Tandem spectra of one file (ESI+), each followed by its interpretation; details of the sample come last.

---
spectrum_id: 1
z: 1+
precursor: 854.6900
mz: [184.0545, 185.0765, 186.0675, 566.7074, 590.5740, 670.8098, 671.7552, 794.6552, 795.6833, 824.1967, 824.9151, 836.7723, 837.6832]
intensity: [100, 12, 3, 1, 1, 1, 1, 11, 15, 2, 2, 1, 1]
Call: Best ion formula, uncertain: C50H95NO7P+. What was isolated is the M+2 isotope of that ion. Elutes at 24.0 min.

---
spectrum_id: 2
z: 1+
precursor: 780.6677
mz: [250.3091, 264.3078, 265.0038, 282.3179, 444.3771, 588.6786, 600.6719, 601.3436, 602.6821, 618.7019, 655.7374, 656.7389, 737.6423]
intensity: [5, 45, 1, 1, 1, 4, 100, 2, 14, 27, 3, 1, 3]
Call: The ion is C47H90NO7+. This scan alone may not settle the call. Some main peaks are unassigned, so the spectrum may be mixed. Elutes at 24.0 min.

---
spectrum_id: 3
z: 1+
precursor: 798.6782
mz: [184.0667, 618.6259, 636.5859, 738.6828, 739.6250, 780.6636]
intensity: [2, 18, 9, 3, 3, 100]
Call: The ion is C47H92NO8+. Elutes at 24.1 min.

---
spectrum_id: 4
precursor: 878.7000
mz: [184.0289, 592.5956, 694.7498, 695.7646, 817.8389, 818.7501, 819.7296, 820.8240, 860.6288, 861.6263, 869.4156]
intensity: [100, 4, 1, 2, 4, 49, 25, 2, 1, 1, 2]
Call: Best ion formula, uncertain: C52H97NO7P+. This scan alone may not settle the call. Elutes at 24.1 min.
Assigned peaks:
  184.0289 C8H9O3P+•

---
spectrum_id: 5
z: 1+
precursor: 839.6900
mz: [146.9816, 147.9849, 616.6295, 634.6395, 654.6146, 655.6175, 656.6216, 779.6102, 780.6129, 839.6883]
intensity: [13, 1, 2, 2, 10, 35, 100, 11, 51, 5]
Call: Best ion formula, uncertain: C47H97N2NaO6P+. This scan alone may not settle the call. Elutes at 24.3 min.
Assigned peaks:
  839.6883 precursor
  146.9816 C2H5NaO4P+

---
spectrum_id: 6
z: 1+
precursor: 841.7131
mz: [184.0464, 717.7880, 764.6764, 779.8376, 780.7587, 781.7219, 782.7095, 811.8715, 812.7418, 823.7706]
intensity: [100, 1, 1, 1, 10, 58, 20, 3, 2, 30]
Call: Best ion formula, uncertain: C49H98N2O6P+. This scan alone may not settle the call. Elutes at 24.4 min.

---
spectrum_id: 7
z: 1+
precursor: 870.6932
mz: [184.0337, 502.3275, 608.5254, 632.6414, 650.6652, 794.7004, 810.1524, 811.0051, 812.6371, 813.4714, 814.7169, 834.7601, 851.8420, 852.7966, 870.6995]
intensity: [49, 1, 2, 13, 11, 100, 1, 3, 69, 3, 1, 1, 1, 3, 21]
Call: Best ion formula, uncertain: C50H97NO8P+. This scan alone may not settle the call. Elutes at 24.4 min.

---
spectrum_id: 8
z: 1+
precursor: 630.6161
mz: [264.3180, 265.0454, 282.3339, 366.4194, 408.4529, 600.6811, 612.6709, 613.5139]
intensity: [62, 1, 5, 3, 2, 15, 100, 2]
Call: Best ion formula, uncertain: C42H80NO2+. This scan alone may not settle the call. Some main peaks are unassigned, so the spectrum may be mixed. Elutes at 24.5 min.

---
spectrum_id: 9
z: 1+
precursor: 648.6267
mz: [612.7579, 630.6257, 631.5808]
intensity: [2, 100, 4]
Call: The ion is C42H82NO3+. Elutes at 24.5 min.

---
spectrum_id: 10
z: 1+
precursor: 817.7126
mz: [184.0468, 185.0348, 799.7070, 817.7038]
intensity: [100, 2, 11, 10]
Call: The ion is C47H98N2O6P+. This scan alone may not settle the call. Elutes at 24.6 min.

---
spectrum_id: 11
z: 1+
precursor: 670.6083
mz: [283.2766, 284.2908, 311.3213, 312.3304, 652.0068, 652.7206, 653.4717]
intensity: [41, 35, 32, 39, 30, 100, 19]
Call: The ion is C42H81NNaO3+. This ion alone may not settle the call. Elutes at 24.7 min.

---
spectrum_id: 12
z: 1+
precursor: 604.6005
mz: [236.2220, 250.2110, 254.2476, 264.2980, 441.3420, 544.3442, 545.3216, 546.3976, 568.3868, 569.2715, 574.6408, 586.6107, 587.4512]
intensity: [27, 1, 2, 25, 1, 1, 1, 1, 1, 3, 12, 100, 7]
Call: The ion is C40H78NO2+. This scan alone may not settle the call. Some main peaks are unassigned, so the spectrum may be mixed. Elutes at 24.7 min.

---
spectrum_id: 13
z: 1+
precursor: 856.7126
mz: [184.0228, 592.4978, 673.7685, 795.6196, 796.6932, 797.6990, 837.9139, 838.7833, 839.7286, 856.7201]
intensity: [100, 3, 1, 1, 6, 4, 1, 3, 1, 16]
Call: The ion is C50H99NO7P+. This scan alone may not settle the call. Elutes at 24.8 min.

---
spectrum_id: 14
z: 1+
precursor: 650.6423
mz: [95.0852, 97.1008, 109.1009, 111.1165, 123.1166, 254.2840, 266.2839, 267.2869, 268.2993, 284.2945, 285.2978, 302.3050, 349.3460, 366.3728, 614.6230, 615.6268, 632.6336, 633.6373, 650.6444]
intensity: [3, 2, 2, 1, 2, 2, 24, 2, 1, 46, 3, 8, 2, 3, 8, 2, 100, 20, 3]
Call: Tentatively the lipid Cer 42:1;O2 (C42H83NO3, [M+H]+). Elutes at 24.8 min.
Assigned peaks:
  650.6444 precursor
  632.6336 C42H82NO2+ (loss of H2O)
  614.6230 C42H80NO+ (loss of 2 H2O)
  302.3050 C18H40NO2+
  284.2945 C18H38NO+
  266.2839 C18H36N+

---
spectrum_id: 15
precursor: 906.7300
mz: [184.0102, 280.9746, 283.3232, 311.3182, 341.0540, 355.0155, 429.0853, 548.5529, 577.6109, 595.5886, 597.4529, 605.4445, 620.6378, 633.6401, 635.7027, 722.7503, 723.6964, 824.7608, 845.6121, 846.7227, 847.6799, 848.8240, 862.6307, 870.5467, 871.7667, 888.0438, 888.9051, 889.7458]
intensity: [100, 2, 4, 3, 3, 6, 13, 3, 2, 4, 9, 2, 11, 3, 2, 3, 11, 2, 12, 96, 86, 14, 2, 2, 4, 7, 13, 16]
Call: Best ion formula, uncertain: C54H101NO7P+. This scan alone may not settle the call. Elutes at 24.8 min.
Assigned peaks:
  847.6799 C51H94NO6P+•
  846.7227 C53H99O5P+•
  723.6964 C50H91O2+ (loss of C4H10NO5P)

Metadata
Organism: Homo sapiens
Mass spectrometer: LTQ Velos ETD
Method: LC-MS/MS lipidomics, positive mode
Material: blood plasma
Data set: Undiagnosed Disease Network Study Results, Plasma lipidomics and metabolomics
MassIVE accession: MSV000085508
